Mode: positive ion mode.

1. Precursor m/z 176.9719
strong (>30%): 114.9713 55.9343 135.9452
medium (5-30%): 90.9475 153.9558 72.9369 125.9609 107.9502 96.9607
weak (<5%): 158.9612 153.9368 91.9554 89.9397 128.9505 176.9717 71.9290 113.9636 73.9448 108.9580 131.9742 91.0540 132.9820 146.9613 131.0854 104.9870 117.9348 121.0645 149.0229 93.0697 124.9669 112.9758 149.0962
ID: Likely inorganic or metal-containing ion. tR 148 s.

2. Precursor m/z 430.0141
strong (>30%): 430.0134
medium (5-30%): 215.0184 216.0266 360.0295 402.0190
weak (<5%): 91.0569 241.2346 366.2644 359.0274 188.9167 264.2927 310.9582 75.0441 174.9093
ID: Likely formula C16H13N3O6S2 ([M+Na]+, ion C16H13N3NaO6S2+). Class: Benzene and substituted derivatives. This ion alone may not settle the call. tR 151 s.
Peak formulas, by exact mass: m/z 75.0441 C3H7O2+ | m/z 216.0266 C9H7NNaO4+ | m/z 402.0190 C15H13N3NaO5S2+ (CO lost) | m/z 430.0134 precursor

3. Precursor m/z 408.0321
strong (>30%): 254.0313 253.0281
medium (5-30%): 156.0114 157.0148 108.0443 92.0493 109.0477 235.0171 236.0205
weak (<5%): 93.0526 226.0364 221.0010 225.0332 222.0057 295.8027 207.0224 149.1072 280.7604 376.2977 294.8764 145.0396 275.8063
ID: Likely formula C16H13N3O6S2 ([M+H]+, ion C16H14N3O6S2+). Class: Benzene and substituted derivatives. This scan alone may not settle the call. tR 150 s.
Peak formulas, by exact mass: m/z 92.0493 C6H6N+ | m/z 108.0443 C6H6NO+ | m/z 156.0114 C6H6NO2S+ | m/z 235.0171 C10H7N2O3S+ (C6H7NO3S lost) | m/z 253.0281 C10H9N2O4S+ (C6H5NO2S lost)

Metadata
MS platform: Orbitrap Fusion Lumos
Study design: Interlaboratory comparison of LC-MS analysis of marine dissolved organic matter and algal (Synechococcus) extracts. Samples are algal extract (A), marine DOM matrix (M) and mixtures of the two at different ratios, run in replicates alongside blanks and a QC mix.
Run type: pooled QC
Method: positive mode, MS2, Orbitrap Fusion Lumos
Data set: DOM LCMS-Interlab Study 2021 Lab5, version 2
